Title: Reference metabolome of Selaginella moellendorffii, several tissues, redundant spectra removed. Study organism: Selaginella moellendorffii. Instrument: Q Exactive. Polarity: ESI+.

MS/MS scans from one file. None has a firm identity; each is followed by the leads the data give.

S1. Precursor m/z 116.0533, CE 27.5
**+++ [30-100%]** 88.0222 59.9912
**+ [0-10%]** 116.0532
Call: Ion C5H10NS+, likely [M+H]+ of C5H9NS; structure open.
Peak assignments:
116.0532 C5H10NS+ (precursor)
88.0222 C3H6NS+ loss of C2H4
59.9912 CH2NS+ loss of C4H8
Chance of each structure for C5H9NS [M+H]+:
23% Butyl isothiocyanate, CCCCN=C=S
7% 2-isothiocyanatobutane, CCC(C)N=C=S
4% Isobutyl isothiocyanate, CC(C)CN=C=S
66% something else

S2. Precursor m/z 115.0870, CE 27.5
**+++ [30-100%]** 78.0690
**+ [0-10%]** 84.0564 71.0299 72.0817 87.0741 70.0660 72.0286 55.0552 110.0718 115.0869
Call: Best ion formula, uncertain: C5H11N2O+. The call may need more than this one scan. Much of the strong signal is not assigned to this ion.

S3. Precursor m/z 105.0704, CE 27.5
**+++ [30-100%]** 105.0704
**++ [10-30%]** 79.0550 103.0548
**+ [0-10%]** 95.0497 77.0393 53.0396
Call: Ion formula C8H9+; adduct and structure open.
